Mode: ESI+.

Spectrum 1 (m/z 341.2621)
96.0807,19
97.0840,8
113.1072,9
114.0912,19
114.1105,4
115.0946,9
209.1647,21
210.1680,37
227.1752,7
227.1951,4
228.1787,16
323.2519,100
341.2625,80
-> Neutral losses: H2O to 323.2519. By mass alone: 114.0912 C6H12NO+, 113.1072 C6H13N2+, 96.0807 C6H10N+. It comes off at 174 s.

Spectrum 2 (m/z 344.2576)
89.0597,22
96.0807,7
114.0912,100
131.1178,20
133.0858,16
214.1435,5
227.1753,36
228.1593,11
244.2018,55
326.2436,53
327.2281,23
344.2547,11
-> By mass alone: 114.0912 C6H12NO+, 96.0807 C6H10N+, 89.0597 C4H9O2+. It comes off at 159 s.

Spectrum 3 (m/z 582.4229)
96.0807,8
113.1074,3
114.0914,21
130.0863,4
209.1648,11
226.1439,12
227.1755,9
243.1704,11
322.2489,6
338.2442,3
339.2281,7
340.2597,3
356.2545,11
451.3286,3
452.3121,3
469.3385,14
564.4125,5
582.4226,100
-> Best ion formula, uncertain: C30H56N5O6+. (p = 0.55). It comes off at 178 s.
Annotated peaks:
  96.0807 C6H10N+
  113.1074 C6H13N2+
  114.0914 C6H12NO+
  130.0863 C6H12NO2+
  209.1648 C12H21N2O+
  226.1439 C12H20NO3+
  227.1755 C12H23N2O2+
  243.1704 C12H23N2O3+
  322.2489 C18H32N3O2+
  338.2442 C18H32N3O3+
  339.2281 C18H31N2O4+
  340.2597 C18H34N3O3+
  356.2545 C18H34N3O4+
  451.3286 C24H43N4O4+
  452.3121 C24H42N3O5+
  469.3385 C24H45N4O5+
  564.4125 C30H54N5O5+
  582.4226 precursor

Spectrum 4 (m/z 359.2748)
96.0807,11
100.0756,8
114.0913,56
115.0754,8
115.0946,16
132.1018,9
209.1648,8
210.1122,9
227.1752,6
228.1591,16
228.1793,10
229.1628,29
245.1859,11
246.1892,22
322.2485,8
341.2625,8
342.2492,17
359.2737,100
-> Neutral losses: NH3 to 342.2492. By mass alone: 132.1018 C6H14NO2+, 115.0754 C6H11O2+, 114.0913 C6H12NO+, 100.0756 C5H10NO+, 96.0807 C6H10N+. It comes off at 173 s.

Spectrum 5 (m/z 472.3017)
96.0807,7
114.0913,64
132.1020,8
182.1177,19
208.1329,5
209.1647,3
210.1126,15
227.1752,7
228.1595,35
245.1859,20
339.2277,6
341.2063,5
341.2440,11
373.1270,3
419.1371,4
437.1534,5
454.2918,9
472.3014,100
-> Likely formula C23H41N3O7 ([M+H]+, ion C23H42N3O7+). (p = 0.87). It comes off at 169 s.
Annotated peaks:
  96.0807 C6H10N+
  114.0913 C6H12NO+
  132.1020 C6H14NO2+
  182.1177 C10H16NO2+
  208.1329 C12H18NO2+
  209.1647 C12H21N2O+
  210.1126 C11H16NO3+
  227.1752 C12H23N2O2+
  228.1595 C12H22NO3+
  245.1859 C12H25N2O3+
  339.2277 C18H31N2O4+
  341.2063 C17H29N2O5+
  341.2440 C18H33N2O4+
  454.2918 C23H40N3O6+
  472.3014 precursor

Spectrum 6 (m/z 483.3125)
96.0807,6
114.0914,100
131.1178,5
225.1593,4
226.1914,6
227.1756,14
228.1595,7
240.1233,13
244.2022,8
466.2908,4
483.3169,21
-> By mass alone: 114.0914 C6H12NO+, 96.0807 C6H10N+. It comes off at 183 s.

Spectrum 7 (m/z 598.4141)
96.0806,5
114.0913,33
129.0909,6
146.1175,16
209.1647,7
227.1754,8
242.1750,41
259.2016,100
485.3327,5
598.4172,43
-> By mass alone: 146.1175 C7H16NO2+, 114.0913 C6H12NO+, 96.0806 C6H10N+. It comes off at 173 s.

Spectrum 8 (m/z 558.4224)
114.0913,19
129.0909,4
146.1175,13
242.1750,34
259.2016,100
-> By mass alone: 146.1175 C7H16NO2+, 114.0913 C6H12NO+. It comes off at 167 s.

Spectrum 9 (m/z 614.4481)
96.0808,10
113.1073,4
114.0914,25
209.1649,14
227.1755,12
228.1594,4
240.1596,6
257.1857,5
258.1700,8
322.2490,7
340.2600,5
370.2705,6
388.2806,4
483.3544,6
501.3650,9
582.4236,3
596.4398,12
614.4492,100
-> Neutral losses: CH4O to 582.4236. By mass alone: 114.0914 C6H12NO+, 113.1073 C6H13N2+, 96.0808 C6H10N+. Ranked ion formulas (unconfirmed): C31H60N5O7+, score 0.30. It comes off at 183 s.

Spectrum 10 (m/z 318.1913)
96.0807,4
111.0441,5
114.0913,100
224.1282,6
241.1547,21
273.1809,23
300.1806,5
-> The ion is C15H28NO6+. A better scan would help confirm this. (p = 0.90). It comes off at 179 s.
Annotated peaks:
  111.0441 C6H7O2+
  224.1282 C12H18NO3+
  300.1806 C15H26NO5+

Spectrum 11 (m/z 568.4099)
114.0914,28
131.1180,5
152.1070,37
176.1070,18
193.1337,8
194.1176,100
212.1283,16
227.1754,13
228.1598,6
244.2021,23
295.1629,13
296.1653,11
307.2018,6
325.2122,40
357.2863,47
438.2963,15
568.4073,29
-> Ranked ion formulas (unconfirmed): C34H54N3O4+, score 0.56. If right, neutral C34H53N3O4, [M+H]+. If C34H54N3O4+: fragments: 325.2122 C17H29N2O4+, 307.2018 C17H27N2O3+, 296.1653 C19H22NO2+, 244.2021 C12H26N3O2+, 228.1598 C12H22NO3+, 227.1754 C12H23N2O2+, 212.1283 C11H18NO3+, 194.1176 C11H16NO2+, 193.1337 C11H17N2O+, 176.1070 C11H14NO+, 152.1070 C9H14NO+, 131.1180 C6H15N2O+, 114.0914 C6H12NO+. It comes off at 181 s.

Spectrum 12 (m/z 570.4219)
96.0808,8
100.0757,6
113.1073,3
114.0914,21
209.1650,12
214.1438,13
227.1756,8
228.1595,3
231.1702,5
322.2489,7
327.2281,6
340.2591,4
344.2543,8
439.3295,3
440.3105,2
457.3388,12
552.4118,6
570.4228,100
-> Likely formula C29H55N5O6 ([M+H]+, ion C29H56N5O6+). (p = 0.88). It comes off at 178 s.
Annotated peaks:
  96.0808 C6H10N+
  100.0757 C5H10NO+
  113.1073 C6H13N2+
  114.0914 C6H12NO+
  209.1650 C12H21N2O+
  214.1438 C11H20NO3+
  227.1756 C12H23N2O2+
  228.1595 C12H22NO3+
  231.1702 C11H23N2O3+
  322.2489 C18H32N3O2+
  327.2281 C17H31N2O4+
  340.2591 C18H34N3O3+
  344.2543 C17H34N3O4+
  440.3105 C23H42N3O5+
  457.3388 C23H45N4O5+
  552.4118 C29H54N5O5+
  570.4228 precursor

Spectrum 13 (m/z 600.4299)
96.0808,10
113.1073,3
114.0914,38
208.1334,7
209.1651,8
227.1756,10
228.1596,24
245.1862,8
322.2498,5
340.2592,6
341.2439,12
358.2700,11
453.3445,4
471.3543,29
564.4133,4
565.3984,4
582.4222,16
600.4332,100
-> By mass alone: 114.0914 C6H12NO+, 113.1073 C6H13N2+, 96.0808 C6H10N+. It comes off at 182 s.

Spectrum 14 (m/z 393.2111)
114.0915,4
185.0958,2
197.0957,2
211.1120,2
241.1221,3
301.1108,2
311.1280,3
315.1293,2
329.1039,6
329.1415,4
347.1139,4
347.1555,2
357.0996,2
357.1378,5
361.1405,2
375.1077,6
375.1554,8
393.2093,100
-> Best ion formula, uncertain: C16H34NaO9+. This ion alone may not settle the call. It comes off at 168 s.

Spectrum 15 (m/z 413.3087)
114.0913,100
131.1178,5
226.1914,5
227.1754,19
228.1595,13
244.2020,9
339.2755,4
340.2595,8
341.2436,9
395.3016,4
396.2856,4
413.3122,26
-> By mass alone: 131.1178 C6H15N2O+, 114.0913 C6H12NO+. It comes off at 184 s.

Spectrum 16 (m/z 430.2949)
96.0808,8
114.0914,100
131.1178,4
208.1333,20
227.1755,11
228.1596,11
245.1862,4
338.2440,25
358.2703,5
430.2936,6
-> Best ion formula, uncertain: C26H40NO4+. (p = 0.77). It comes off at 180 s.
Annotated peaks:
  96.0808 C6H10N+
  114.0914 C6H12NO+
  208.1333 C12H18NO2+
  228.1596 C12H22NO3+
  338.2440 C20H34O4+•
  430.2936 precursor

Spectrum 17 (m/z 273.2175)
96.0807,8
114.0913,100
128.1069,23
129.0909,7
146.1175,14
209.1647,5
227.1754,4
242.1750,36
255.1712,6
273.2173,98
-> Likely formula C14H28N2O3 ([M+H]+, ion C14H29N2O3+). Class: Fatty Acyls. (p = 0.98). It comes off at 170 s.
Annotated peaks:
  96.0807 C6H10N+
  114.0913 C6H12NO+
  128.1069 C7H14NO+
  129.0909 C7H13O2+
  146.1175 C7H16NO2+
  209.1647 C12H21N2O+
  227.1754 C12H23N2O2+
  242.1750 C13H24NO3+
  273.2173 precursor
Possible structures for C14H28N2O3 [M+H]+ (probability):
  CNCCCCCC(=O)NCCCCCC(=O)OC (in silico): 0.08
  NCCCCCCCC(=O)NCCCCCC(=O)O (in silico): 0.03
  NCCCCCC(=O)NCCCCCCCC(=O)O (in silico): 0.03
  none of these: 0.86

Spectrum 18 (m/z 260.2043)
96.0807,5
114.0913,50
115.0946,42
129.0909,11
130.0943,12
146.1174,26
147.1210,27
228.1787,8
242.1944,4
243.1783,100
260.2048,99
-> Neutral losses: NH3 to 243.1783. By mass alone: 114.0913 C6H12NO+. It comes off at 160 s.

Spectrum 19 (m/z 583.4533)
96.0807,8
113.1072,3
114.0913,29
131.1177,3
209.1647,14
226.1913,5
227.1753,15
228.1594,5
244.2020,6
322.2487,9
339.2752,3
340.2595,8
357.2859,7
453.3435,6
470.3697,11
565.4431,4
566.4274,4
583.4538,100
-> Likely formula C30H58N6O5 ([M+H]+, ion C30H59N6O5+). (p = 0.72). It comes off at 172 s.
Annotated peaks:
  96.0807 C6H10N+
  113.1072 C6H13N2+
  114.0913 C6H12NO+
  131.1177 C6H15N2O+
  209.1647 C12H21N2O+
  226.1913 C12H24N3O+
  227.1753 C12H23N2O2+
  228.1594 C12H22NO3+
  244.2020 C12H26N3O2+
  322.2487 C18H32N3O2+
  339.2752 C18H35N4O2+
  340.2595 C18H34N3O3+
  357.2859 C18H37N4O3+
  453.3435 C24H45N4O4+
  470.3697 C24H48N5O4+
  565.4431 C30H57N6O4+
  566.4274 C30H56N5O5+
  583.4538 precursor

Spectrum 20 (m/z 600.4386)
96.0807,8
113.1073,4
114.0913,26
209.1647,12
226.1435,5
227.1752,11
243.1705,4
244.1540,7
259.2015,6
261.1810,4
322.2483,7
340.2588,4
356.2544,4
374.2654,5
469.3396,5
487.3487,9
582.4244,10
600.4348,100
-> Best ion formula, uncertain: C35H58N3O5+. (p = 0.79). It comes off at 168 s.
Annotated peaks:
  96.0807 C6H10N+
  113.1073 C6H13N2+
  114.0913 C6H12NO+
  209.1647 C12H21N2O+
  226.1435 C12H20NO3+
  227.1752 C12H23N2O2+
  243.1705 C12H23N2O3+
  244.1540 C12H22NO4+
  259.2015 C13H27N2O3+
  261.1810 C12H25N2O4+
  322.2483 C18H32N3O2+
  340.2588 C18H34N3O3+
  356.2544 C18H34N3O4+
  374.2654 C18H36N3O5+
  582.4244 C35H56N3O4+
  600.4348 precursor

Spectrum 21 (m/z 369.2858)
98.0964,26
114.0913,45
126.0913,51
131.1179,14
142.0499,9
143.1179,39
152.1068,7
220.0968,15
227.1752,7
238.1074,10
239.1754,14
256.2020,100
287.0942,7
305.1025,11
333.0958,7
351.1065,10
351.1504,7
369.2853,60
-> By mass alone: 143.1179 C7H15N2O+, 142.0499 C6H8NO3+, 131.1179 C6H15N2O+, 126.0913 C7H12NO+, 114.0913 C6H12NO+, 98.0964 C6H12N+. Ranked ion formulas (unconfirmed): C19H37N4O3+, score 0.25. It comes off at 168 s.

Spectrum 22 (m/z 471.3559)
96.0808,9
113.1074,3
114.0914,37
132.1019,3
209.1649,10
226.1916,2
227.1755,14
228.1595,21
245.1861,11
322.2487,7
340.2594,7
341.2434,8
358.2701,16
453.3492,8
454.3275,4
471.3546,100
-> [M+H]+ of C24H46N4O5, probably NCCCCCC(=O)NCCCCCC(=O)NCCCCCC(=O)NCCCCCC(=O)O. Class: Fatty Acyls. (p = 0.77). It comes off at 182 s.
Annotated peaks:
  96.0808 C6H10N+
  113.1074 C6H13N2+
  114.0914 C6H12NO+ from *C(=O)CCCCCN
  132.1019 C6H14NO2+ from *NCCCCCC(=O)O
  209.1649 C12H21N2O+
  226.1916 C12H24N3O+
  227.1755 C12H23N2O2+ from *C(=O)CCCCCNC(=O)CCCCCN
  228.1595 C12H22NO3+ from *CCCCCC(=O)NCCCCCC(=O)O
  245.1861 C12H25N2O3+ from *NCCCCCC(=O)NCCCCCC(=O)O
  322.2487 C18H32N3O2+
  340.2594 C18H34N3O3+ from *C(=O)CCCCCNC(=O)CCCCCNC(=O)CCCCCN
  341.2434 C18H33N2O4+ from *CCCCCC(=O)NCCCCCC(=O)NCCCCCC(=O)O
  358.2701 C18H36N3O4+ from *NCCCCCC(=O)NCCCCCC(=O)NCCCCCC(=O)O
  454.3275 C24H44N3O5+
  471.3546 precursor
Possible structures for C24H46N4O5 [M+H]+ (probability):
  NCCCCCC(=O)NCCCCCC(=O)NCCCCCC(=O)NCCCCCC(=O)O: 0.77
  none of these: 0.23

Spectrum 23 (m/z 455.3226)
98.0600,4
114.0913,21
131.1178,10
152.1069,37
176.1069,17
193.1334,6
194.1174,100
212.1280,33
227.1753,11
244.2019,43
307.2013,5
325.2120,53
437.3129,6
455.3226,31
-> Ranked ion formulas (unconfirmed): C23H43N4O5+, score 0.62. If right, neutral C23H42N4O5, [M+H]+. If C23H43N4O5+: fragment formulas: 437.3129 C23H41N4O4+, 325.2120 C17H29N2O4+, 307.2013 C17H27N2O3+, 244.2019 C12H26N3O2+, 227.1753 C12H23N2O2+, 212.1280 C11H18NO3+, 194.1174 C11H16NO2+, 193.1334 C11H17N2O+, 176.1069 C11H14NO+, 152.1069 C9H14NO+, 131.1178 C6H15N2O+, 114.0913 C6H12NO+, 98.0600 C5H8NO+. It comes off at 168 s.

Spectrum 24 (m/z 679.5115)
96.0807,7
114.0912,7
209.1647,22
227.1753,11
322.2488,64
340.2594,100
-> Best ion formula, uncertain: C36H67N6O6+. (p = 0.81). It comes off at 175 s.
Annotated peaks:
  96.0807 C6H10N+
  114.0912 C6H12NO+
  209.1647 C12H21N2O+
  227.1753 C12H23N2O2+
  322.2488 C18H32N3O2+
  340.2594 C18H34N3O3+

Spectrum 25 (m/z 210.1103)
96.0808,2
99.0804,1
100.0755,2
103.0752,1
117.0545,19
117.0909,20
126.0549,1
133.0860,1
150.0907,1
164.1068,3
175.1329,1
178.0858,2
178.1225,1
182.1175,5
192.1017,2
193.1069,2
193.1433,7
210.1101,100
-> Best ion formula, uncertain: C9H17NNaO3+. This ion alone may not settle the call. (p = 0.88). It comes off at 167 s.
Annotated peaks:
  96.0808 C6H10N+
  99.0804 C6H11O+
  100.0755 C5H10NO+
  103.0752 C5H11O2+
  117.0545 C5H9O3+
  117.0909 C6H13O2+
  126.0549 C6H8NO2+
  133.0860 C6H13O3+
  150.0907 C9H12NO+
  210.1101 precursor

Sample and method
Source given for the study: environmental samples
MS platform: Q Exactive
Method: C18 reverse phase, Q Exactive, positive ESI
Extract: solid phase extraction (PPL), methanol
Material: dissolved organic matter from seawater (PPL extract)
Dataset: Lab ETNP 2017 and 2018
Tags: DOM, marine metabolomes
